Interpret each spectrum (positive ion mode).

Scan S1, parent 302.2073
strong (>30%): 86.0970 [C5H12N+] 139.0979 122.0715 [C6H8N3+] 186.1685 72.0815 [C4H10N+] 81.0453 [C4H5N2+] 87.1003 185.1649 [C10H21N2O+]
medium (5-30%): 214.1631 73.0849 165.0768 110.0715 [C5H8N3+] 116.0711 [C5H10NO2+] 140.0819 [C6H10N3O+] 70.0657 [C4H8N+] 213.1603 [C11H21N2O2+] 123.0792 204.1427
Call: C14H28N3O4+; most likely C14H27N3O4 as [M+H]+. No structure assigned. (p = 0.80). Eluted at 5.2 min.
Chance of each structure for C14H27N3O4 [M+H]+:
  Leu-Val-Ala, CC(C)CC(N)C(=O)NC(C(=O)NC(C)C(=O)O)C(C)C (0.14)
  Leu-Ala-Val, CC(C)CC(N)C(=O)NC(C)C(=O)NC(C(=O)O)C(C)C (0.12)
  Val-Leu-Ala, CC(C)CC(NC(=O)C(N)C(C)C)C(=O)NC(C)C(=O)O (0.11)
  Val-Ile-Ala, CCC(C)C(NC(=O)C(N)C(C)C)C(=O)NC(C)C(=O)O (0.10)
  Ile-Val-Ala, CCC(C)C(N)C(=O)NC(C(=O)NC(C)C(=O)O)C(C)C (0.07)
  none of these (0.46)

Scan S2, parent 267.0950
strong (>30%): 136.0618
medium (5-30%): 240.1034 181.0666
weak (<5%): 180.0631 [C7H11NNaO3+]
Call: Ion formula probably C10H16N2NaO5+. Another ion of the same compound would help confirm this. (p = 0.75). Eluted at 5.2 min.

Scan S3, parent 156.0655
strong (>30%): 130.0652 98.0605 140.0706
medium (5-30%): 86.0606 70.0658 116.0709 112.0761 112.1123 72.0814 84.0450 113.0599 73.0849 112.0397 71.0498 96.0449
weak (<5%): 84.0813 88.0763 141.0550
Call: Composition C7H10NO3+; not identified further. Eluted at 5.4 min.

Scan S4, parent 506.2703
strong (>30%): 86.0970 [C5H12N+] 231.1702 [C11H23N2O3+]
medium (5-30%): 72.0815 [C4H10N+] 185.1657 [C10H21N2O+] 118.0869 [C5H12NO2+]
weak (<5%): 138.0550 [C7H8NO2+] 231.1924 320.0700
Call: C22H40N3O10+; most likely C22H39N3O10 as [M+H]+. No structure assigned. (p = 0.86). Eluted at 5.4 min.

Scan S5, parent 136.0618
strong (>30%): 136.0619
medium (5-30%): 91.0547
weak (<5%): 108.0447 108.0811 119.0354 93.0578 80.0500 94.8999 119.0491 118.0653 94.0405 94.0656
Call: Composition C5H6N5+; not identified further. Eluted at 5.3 min.

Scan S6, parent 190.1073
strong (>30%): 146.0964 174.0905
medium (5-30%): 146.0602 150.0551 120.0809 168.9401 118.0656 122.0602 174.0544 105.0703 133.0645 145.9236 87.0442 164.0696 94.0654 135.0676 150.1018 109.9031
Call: Composition C8H16NO4+; not identified further. A better scan would help confirm this. Much of the strong signal is not assigned to this ion. Eluted at 5.2 min.

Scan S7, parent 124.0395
strong (>30%): 124.0395 [C6H6NO2+ (precursor)]
medium (5-30%): 112.0396 96.0448 [C5H6NO+]
weak (<5%): 96.0812 80.0500 [C5H6N+] 81.0705 82.0657 79.0548
Call: C6H6NO2+; most likely C6H5NO2 as [M+H]+. No structure assigned. (p = 0.78). Eluted at 5.3 min.

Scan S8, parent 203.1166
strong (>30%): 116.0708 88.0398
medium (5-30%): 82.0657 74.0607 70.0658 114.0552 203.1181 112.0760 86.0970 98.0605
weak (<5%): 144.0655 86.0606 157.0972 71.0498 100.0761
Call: By mass alone: 112.0760 C6H10NO+, 98.0605 C5H8NO+, 86.0970 C5H12N+, 82.0657 C5H8N+. Eluted at 5.4 min.

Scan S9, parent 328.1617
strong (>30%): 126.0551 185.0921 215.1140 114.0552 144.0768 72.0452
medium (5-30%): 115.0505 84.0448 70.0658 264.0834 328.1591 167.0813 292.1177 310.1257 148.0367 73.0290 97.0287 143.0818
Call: By mass alone: 167.0813 C8H11N2O2+, 144.0768 C5H10N3O2+, 143.0818 C6H11N2O2+, 126.0551 C6H8NO2+, 115.0505 C4H7N2O2+, 114.0552 C5H8NO2+, 97.0287 C5H5O2+, 84.0448 C4H6NO+, 73.0290 C3H5O2+. Tentative formulas, best first: C13H22N5O5+ (score 0.18, explains 81%). Eluted at 5.2 min.

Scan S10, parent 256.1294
strong (>30%): 114.0553 [C5H8NO2+] 225.0506 72.0451 [C3H6NO+]
medium (5-30%): 72.0814 [C4H10N+] 98.0605 [C5H8NO+] 70.0659 [C4H8N+] 224.0665 129.1028 [C6H13N2O+]
weak (<5%): 213.0876 [C9H13N2O4+] 189.0295 179.0456 [C8H7N2O3+] 238.1079 143.0816 [C6H11N2O2+] 228.1824 100.0760 97.0767 161.0347
Call: Ion formula probably C11H18N3O4+. (p = 0.58). Eluted at 5.4 min.

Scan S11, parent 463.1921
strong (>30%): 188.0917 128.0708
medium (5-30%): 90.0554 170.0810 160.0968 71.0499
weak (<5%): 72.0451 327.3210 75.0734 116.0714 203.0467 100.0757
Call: Tentative formulas, best first: C19H31N2O11+ (score 0.79, explains 68%). Under C19H31N2O11+: assigned ions: 188.0917 C8H14NO4+, 170.0810 C8H12NO3+, 160.0968 C7H14NO3+, 128.0708 C6H10NO2+, 90.0554 C3H8NO2+, 71.0499 C4H7O+. Eluted at 5.2 min.

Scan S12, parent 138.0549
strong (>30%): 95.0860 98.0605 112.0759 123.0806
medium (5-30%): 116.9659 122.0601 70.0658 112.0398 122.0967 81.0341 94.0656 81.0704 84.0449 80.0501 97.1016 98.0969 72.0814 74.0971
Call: Ion formula probably C7H8NO2+. Much of the strong signal is not assigned to this ion. Eluted at 5.5 min.

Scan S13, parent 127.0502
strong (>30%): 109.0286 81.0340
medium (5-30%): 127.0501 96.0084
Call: C5H7N2O2+; most likely C5H6N2O2 as [M+H]+. No structure assigned. Much of the strong signal is not assigned to this ion. Eluted at 5.3 min.

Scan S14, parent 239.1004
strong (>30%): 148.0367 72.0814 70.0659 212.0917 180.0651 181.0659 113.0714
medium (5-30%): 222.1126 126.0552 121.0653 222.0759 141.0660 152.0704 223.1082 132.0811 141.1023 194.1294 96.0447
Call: Losses from the precursor: C3H9NO2 to 148.0367. By mass alone: 141.1023 C7H13N2O+, 141.0660 C6H9N2O2+, 126.0552 C6H8NO2+, 113.0714 C5H9N2O+, 96.0447 C5H6NO+. Eluted at 5.2 min.

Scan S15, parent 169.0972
strong (>30%): 70.0658 [C4H8N+] 125.0711 [C6H9N2O+] 100.0761 [C5H10NO+] 82.0657 [C5H8N+]
medium (5-30%): 114.0552 [C5H8NO2+] 153.0653 [C7H9N2O2+] 71.0691 113.0712 [C5H9N2O+] 129.1023 72.0815 [C4H10N+] 98.0605 [C5H8NO+] 112.0759 [C6H10NO+] 153.0182 84.0450 [C4H6NO+] 139.0025 128.0706 [C6H10NO2+] 72.0450 [C3H6NO+]
weak (<5%): 86.0969 [C5H12N+]
Call: C8H13N2O2+; most likely C8H12N2O2 as [M+H]+. No structure assigned. (p = 0.82). Eluted at 5.2 min.
Chance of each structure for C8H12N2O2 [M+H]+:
  N-prop-2-enoylpyrrolidine-2-carboxamide, C=CC(=O)NC(=O)C1CCCN1 (0.09)
  Cyclo(-Ala-Pro), CC1N=C(O)C2CCCN2C1=O (0.05)
  none of these (0.86)

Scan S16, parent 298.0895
strong (>30%): 298.0896 [C11H17NNaO7+ (precursor)] 226.0686 [C8H13NNaO5+]
medium (5-30%): 166.0724 208.0581 [C8H11NNaO4+] 280.1177
weak (<5%): 234.1122 262.1071 113.0212 [C3H6NaO3+] 83.0109 [C2H4NaO2+] 120.0812 [C8H10N+] 91.0548 [C7H7+] 132.0808 [C9H10N+] 216.1018 138.0551 [C7H8NO2+] 148.0370 [C6H7NNaO2+] 156.0804 136.0619 130.0654
Call: C11H17NNaO7+; most likely C11H17NO7 as [M+Na]+. No structure assigned. (p = 0.87). Eluted at 5.2 min.
Chance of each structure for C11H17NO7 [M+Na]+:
  CC(O)=NC1C2OCC(O2)C(O)C1OC(C)C(=O)O (0.29)
  CC(=O)NC1C2COC(O2)C(O)C1OC(C)C(=O)O (0.07)
  C=CC(=O)N(C(C)=O)C1C(O)OC(CO)C(O)C1O (0.04)
  none of these (0.60)

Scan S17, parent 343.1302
strong (>30%): 284.0913 [C16H14NO4+] 130.0653 [C9H8N+] 343.1276 [C18H19N2O5+ (precursor)] 70.0658 [C4H8N+] 283.1068
medium (5-30%): 158.0603 [C10H8NO+] 116.0708 [C5H10NO2+] 266.0819 [C16H12NO3+] 253.0736 [C15H11NO3+•] 325.1157 183.1130 182.1288 252.0897 [C15H12N2O2+•] 265.0974 [C16H13N2O2+] 237.1016 [C15H13N2O+] 86.0967 [C5H12N+] 210.1246 200.1394
Call: Ion formula probably C18H19N2O5+. (p = 0.88). Eluted at 5.2 min.

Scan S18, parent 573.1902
strong (>30%): 298.0897 [C11H17NNaO7+] 299.0930
medium (5-30%): 226.0683 [C8H13NNaO5+] 227.0713 [C14H11O3+] 208.0578 [C8H11NNaO4+]
Call: C22H34N2NaO14+; most likely C11H17NO7 as [2M+Na]+. No structure assigned. Another ion of the same compound would help confirm this. (p = 0.81). Eluted at 5.2 min.

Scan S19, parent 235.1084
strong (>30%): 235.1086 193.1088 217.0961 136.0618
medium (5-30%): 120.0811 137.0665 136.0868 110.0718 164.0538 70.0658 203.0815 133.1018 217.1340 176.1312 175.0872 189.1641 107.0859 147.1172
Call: Losses from the precursor: CH4O to 203.0815, C2H4O2 to 175.0872. By mass alone: 147.1172 C11H15+, 133.1018 C10H13+, 120.0811 C8H10N+, 110.0718 C5H8N3+, 107.0859 C8H11+. Commonly read as 120.0811 (phenylalanine immonium), 110.0718 (histidine immonium), though other structures fit. Eluted at 5.3 min.

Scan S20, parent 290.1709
strong (>30%): 70.0658 [C4H8N+] 112.0760 [C6H10NO+] 116.0709 [C5H10NO2+] 203.1026 [C8H15N2O4+]
medium (5-30%): 138.0550 [C7H8NO2+] 245.1133 [C10H17N2O5+] 114.0552 [C5H8NO2+] 86.0969 [C5H12N+] 88.0399 [C3H6NO2+] 132.1021 [C6H14NO2+] 131.0814 [C5H11N2O2+] 86.0606 [C4H8NO+] 159.0765 [C6H11N2O3+] 128.0709 [C6H10NO2+] 74.0608 [C3H8NO+] 227.1027 [C10H15N2O4+] 82.0658 [C5H8N+] 96.0449 [C5H6NO+]
Call: Ion formula probably C12H24N3O5+. (p = 0.71). Eluted at 5.2 min.

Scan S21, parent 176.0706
strong (>30%): 160.0506 119.0493 [C8H7O+] 136.0757 160.0760 91.0547 [C7H7+] 132.0808 [C9H10N+] 150.0912
medium (5-30%): 160.0960 105.0701 [C8H9+] 160.1114 136.0612 105.0335 [C7H5O+] 71.0495 [C4H7O+] 108.0808 70.0656 114.0912 118.0648 [C8H8N+] 118.0319
Call: C10H10NO2+; most likely C10H9NO2 as [M+H]+. No structure assigned. A better scan would help confirm this. (p = 0.84). Eluted at 5.3 min.

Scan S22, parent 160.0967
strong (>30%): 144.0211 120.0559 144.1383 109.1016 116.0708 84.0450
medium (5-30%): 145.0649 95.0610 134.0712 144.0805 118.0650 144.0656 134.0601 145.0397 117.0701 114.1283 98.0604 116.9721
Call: Ion formula probably C7H14NO3+. Much of the strong signal is not assigned to this ion. Eluted at 5.5 min.

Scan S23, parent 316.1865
strong (>30%): 70.0658 [C4H8N+] 203.1026 [C8H15N2O4+]
medium (5-30%): 86.0970 [C5H12N+] 316.1867 [C14H26N3O5+ (precursor)] 211.1442 [C11H19N2O2+] 183.1491 [C10H19N2O+] 116.0709 [C5H10NO2+] 173.1285 [C8H17N2O2+] 72.0814 [C4H10N+]
weak (<5%): 298.0732 98.0606
Call: [M+H]+ of C14H25N3O5; a weak lead is Leu-Pro-Ser, CC(C)CC(N)C(=O)N1CCCC1C(=O)NC(CO)C(=O)O or something close to it. (p = 0.51). Eluted at 5.3 min.
Chance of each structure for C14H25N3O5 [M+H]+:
  Ile-Pro-Ser, CCC(C)C(N)C(=O)N1CCCC1C(=O)NC(CO)C(=O)O (0.30)
  Leu-Pro-Ser, CC(C)CC(N)C(=O)N1CCCC1C(=O)NC(CO)C(=O)O (0.03)
  none of these (0.67)

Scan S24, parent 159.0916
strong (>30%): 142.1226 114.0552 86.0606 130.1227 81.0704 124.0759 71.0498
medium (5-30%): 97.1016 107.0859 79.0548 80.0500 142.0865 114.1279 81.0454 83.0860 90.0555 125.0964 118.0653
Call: Composition C10H11N2+; not identified further. A better scan would help confirm this. Much of the strong signal is not assigned to this ion. Eluted at 5.1 min.

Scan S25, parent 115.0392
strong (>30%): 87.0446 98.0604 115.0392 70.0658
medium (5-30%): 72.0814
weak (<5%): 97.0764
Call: Losses from the precursor: CO to 87.0446. By mass alone: 87.0446 C4H7O2+. Eluted at 5.5 min.

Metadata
MS platform: Q Exactive
Preparation in this study: Agar plate cultures extracted with ethyl acetate, dried, redissolved in methanol; Vanquish UHPLC, C18 column, water/acetonitrile with formic acid gradient, Q Exactive Orbitrap, mixed polarity mode.
Run type: medium control
Medium: modified maltose-yeast extract-malt extract agar
Data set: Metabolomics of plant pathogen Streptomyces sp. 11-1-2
